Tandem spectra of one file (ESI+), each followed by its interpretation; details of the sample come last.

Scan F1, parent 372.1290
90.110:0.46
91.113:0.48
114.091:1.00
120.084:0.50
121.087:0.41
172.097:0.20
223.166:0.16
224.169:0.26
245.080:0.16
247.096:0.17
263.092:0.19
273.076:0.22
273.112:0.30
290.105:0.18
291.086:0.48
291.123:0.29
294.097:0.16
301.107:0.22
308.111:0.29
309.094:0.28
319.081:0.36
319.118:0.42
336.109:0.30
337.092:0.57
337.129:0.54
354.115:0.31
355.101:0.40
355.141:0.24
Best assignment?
Composition C16H22NO9+; not identified further. tR 2.7 min.

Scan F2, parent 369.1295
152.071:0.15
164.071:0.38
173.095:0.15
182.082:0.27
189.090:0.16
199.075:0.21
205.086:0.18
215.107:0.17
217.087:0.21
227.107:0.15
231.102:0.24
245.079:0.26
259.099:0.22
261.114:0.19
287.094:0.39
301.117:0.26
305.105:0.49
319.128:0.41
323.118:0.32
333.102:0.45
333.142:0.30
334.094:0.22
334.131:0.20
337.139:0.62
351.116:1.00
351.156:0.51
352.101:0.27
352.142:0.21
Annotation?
Composition C16H21N2O8+; not identified further. This scan alone may not settle the call. tR 2.7 min.

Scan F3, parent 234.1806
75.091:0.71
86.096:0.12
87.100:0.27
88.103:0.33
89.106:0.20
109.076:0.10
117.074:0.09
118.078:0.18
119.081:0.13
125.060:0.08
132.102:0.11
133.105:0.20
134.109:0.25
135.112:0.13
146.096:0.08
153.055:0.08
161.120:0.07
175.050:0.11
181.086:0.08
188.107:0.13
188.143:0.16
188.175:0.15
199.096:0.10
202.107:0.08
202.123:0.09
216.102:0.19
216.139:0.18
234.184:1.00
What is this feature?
Neutral losses: CH2O2 to 188.175. By mass alone: 132.102 C6H14NO2+, 86.096 C5H12N+. Often a marker: 86.096 (leucine or isoleucine immonium); isomers are possible. No formula scored well. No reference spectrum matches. tR 2.7 min.

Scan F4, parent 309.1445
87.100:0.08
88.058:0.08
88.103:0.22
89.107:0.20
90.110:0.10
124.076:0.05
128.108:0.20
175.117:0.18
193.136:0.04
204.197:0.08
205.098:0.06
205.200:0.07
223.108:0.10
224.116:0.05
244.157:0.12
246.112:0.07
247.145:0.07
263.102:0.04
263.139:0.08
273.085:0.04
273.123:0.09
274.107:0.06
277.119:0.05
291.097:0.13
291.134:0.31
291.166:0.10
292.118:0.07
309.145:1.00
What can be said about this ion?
Ion C15H21N2O5+, likely [M+H]+ of C15H20N2O5; structure open. Estimated probability 0.73. tR 2.8 min.
Peak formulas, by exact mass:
89.107 C4H13N2+
124.076 C7H10NO+
128.108 C7H14NO+
205.098 C11H13N2O2+
223.108 C11H15N2O3+ loss of C4H6O2
224.116 C11H16N2O3+•
246.112 C14H16NO3+ loss of CH5NO2
247.145 C14H19N2O2+ loss of CH2O3
263.102 C13H15N2O4+ loss of C2H6O
263.139 C14H19N2O3+ loss of CH2O2
273.123 C15H17N2O3+ loss of 2 H2O
274.107 C15H16NO4+ loss of H2O + NH3
277.119 C14H17N2O4+ loss of CH4O
291.134 C15H19N2O4+ loss of H2O
292.118 C15H18NO5+ loss of NH3
309.145 C15H21N2O5+ (precursor)

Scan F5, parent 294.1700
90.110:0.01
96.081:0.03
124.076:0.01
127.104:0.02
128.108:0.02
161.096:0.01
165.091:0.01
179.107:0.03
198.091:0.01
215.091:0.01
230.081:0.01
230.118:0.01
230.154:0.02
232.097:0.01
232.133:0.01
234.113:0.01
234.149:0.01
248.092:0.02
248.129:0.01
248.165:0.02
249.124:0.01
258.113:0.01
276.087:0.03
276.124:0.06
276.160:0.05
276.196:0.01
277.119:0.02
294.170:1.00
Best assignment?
Composition C16H24NO4+; not identified further. Estimated probability 0.95. tR 2.8 min.
Peak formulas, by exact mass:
96.081 C6H10N+
124.076 C7H10NO+
128.108 C7H14NO+
161.096 C11H13O+
165.091 C10H13O2+
179.107 C11H15O2+
198.091 C13H12NO+ loss of C3H12O3
230.118 C14H16NO2+ loss of C2H8O2
230.154 C15H20NO+ loss of CH2O2 + H2O
232.097 C13H14NO3+ loss of C3H10O
232.133 C14H18NO2+ loss of C2H6O2
234.113 C13H16NO3+ loss of C3H8O
234.149 C14H20NO2+ loss of C2H4O2
248.129 C14H18NO3+ loss of C2H6O
248.165 C15H22NO2+ loss of CH2O2
276.160 C16H22NO3+ loss of H2O
294.170 C16H24NO4+ (precursor)

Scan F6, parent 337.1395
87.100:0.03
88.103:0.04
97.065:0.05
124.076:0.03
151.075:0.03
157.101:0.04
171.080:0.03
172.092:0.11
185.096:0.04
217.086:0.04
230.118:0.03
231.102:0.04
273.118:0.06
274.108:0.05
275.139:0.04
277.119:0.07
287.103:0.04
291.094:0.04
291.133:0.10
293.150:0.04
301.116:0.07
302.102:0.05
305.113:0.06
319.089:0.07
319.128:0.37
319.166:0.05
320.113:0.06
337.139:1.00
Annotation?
Tentative composition C16H21N2O6+. Estimated probability 0.85. tR 2.8 min.
Peak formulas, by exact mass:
97.065 C6H9O+
124.076 C7H10NO+
151.075 C9H11O2+
157.101 C12H13+
171.080 C12H11O+
185.096 C13H13O+
217.086 C13H13O3+
230.118 C14H16NO2+
231.102 C14H15O3+
274.108 C15H16NO4+ loss of CH5NO2
275.139 C15H19N2O3+ loss of CH2O3
277.119 C14H17N2O4+ loss of C2H4O2
287.103 C15H15N2O4+ loss of CH6O2
293.150 C15H21N2O4+ loss of CO2
302.102 C16H16NO5+ loss of H2O + NH3
305.113 C15H17N2O5+ loss of CH4O
319.128 C16H19N2O5+ loss of H2O
320.113 C16H18NO6+ loss of NH3
337.139 C16H21N2O6+ (precursor)

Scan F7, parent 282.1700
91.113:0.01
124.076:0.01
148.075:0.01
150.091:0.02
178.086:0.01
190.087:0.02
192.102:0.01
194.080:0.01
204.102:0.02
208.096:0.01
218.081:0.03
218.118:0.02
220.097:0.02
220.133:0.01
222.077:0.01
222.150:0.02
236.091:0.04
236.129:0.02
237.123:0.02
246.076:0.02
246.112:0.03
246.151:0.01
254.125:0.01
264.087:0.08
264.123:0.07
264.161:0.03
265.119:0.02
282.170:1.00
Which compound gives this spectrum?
Ion C15H24NO4+, likely [M+H]+ of C15H23NO4; structure open. tR 2.8 min.

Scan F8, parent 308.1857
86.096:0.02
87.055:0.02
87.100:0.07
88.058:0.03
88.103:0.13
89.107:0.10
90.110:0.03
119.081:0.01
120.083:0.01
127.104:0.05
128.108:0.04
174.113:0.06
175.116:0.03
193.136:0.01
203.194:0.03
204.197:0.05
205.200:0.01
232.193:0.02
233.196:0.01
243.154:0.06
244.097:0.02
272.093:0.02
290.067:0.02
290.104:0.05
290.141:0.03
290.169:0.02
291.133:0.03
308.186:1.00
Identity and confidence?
Tentative composition C17H26NO4+. tR 2.8 min.

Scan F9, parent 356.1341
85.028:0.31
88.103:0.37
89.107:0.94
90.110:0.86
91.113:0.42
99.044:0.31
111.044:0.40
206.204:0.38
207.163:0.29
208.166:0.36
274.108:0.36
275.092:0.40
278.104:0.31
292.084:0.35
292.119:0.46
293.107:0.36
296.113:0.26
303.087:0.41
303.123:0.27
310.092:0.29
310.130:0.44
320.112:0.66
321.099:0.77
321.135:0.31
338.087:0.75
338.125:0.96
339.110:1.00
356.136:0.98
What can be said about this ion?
Tentative composition C16H22NO8+. tR 2.8 min.

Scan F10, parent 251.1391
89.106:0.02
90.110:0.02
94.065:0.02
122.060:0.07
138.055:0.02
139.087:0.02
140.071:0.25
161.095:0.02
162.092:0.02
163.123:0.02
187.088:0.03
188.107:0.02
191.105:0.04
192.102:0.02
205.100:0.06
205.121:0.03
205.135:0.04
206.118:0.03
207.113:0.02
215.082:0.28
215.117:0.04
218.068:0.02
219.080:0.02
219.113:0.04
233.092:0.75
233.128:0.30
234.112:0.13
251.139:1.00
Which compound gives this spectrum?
Ion C13H19N2O3+, likely [M+H]+ of C13H18N2O3; structure open. tR 2.8 min.

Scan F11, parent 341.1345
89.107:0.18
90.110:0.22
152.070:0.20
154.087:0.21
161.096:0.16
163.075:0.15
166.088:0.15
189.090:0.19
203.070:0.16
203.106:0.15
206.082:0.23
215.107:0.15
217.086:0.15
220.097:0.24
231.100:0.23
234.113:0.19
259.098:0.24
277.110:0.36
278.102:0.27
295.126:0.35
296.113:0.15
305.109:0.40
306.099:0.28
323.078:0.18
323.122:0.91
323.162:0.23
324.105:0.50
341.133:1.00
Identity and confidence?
Tentative composition C15H21N2O7+. This scan alone may not settle the call. Estimated probability 0.80. tR 2.8 min.
Peak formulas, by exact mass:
89.107 C4H13N2+
152.070 C8H10NO2+
154.087 C8H12NO2+
161.096 C11H13O+
163.075 C10H11O2+
203.070 C12H11O3+
203.106 C13H15O2+
206.082 C11H12NO3+
215.107 C14H15O2+
217.086 C13H13O3+
220.097 C12H14NO3+
234.113 C13H16NO3+
278.102 C14H16NO5+ loss of CH5NO2
296.113 C14H18NO6+ loss of CH3NO
341.133 C15H21N2O7+ (precursor)

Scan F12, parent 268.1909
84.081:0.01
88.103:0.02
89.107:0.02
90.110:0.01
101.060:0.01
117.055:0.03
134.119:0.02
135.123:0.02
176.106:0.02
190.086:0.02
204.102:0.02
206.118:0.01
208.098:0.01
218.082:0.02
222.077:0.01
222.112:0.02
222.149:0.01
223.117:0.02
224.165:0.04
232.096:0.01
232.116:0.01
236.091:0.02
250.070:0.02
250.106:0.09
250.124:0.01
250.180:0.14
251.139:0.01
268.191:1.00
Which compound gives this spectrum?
Composition C15H26NO3+; not identified further. tR 2.8 min.

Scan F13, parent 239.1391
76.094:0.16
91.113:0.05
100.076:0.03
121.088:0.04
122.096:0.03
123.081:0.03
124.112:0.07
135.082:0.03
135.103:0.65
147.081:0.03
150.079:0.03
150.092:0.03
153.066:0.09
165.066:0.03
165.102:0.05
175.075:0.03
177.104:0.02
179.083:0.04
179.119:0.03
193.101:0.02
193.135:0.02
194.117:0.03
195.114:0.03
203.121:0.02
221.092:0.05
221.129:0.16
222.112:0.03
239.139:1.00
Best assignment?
Tentative composition C12H19N2O3+. tR 2.9 min.

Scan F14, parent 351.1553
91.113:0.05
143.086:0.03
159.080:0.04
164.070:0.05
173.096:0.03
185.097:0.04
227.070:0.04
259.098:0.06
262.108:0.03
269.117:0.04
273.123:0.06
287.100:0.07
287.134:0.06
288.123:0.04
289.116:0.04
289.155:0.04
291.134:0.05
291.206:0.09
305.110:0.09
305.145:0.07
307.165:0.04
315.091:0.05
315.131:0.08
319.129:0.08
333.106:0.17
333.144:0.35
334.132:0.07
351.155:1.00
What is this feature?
Tentative composition C17H23N2O6+. This scan alone may not settle the call. Estimated probability 0.83. tR 2.9 min.
Peak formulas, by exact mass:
143.086 C11H11+
159.080 C11H11O+
164.070 C9H10NO2+
173.096 C12H13O+
185.097 C13H13O+
227.070 C14H11O3+
259.098 C15H15O4+ loss of C2H8N2O2
262.108 C14H16NO4+ loss of C3H7NO2
273.123 C15H17N2O3+ loss of C2H6O3
288.123 C16H18NO4+ loss of CH5NO2
289.155 C16H21N2O3+ loss of CH2O3
291.134 C15H19N2O4+ loss of C2H4O2
307.165 C16H23N2O4+ loss of CO2
319.129 C16H19N2O5+ loss of CH4O
333.144 C17H21N2O5+ loss of H2O
351.155 C17H23N2O6+ (precursor)

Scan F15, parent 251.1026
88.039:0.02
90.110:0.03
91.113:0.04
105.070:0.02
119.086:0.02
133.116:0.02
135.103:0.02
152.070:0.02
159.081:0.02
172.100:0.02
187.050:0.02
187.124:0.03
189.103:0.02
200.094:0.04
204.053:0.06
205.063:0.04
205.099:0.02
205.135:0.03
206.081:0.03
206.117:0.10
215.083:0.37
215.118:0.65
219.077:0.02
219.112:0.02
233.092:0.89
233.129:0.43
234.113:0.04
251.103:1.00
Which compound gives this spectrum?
Tentative composition C12H15N2O4+. Estimated probability 0.64. tR 2.9 min.
Peak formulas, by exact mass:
215.083 C12H11N2O2+ loss of 2 H2O
233.092 C12H13N2O3+ loss of H2O
251.103 C12H15N2O4+ (precursor)

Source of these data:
Source given for the study: environmental samples
MS platform: Q Exactive
Preparation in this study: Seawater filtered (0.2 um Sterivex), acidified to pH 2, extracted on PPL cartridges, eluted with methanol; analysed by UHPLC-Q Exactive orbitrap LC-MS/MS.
Setting: dark incubation experiment
Extract: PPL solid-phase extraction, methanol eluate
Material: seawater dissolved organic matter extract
Time: initial
Project: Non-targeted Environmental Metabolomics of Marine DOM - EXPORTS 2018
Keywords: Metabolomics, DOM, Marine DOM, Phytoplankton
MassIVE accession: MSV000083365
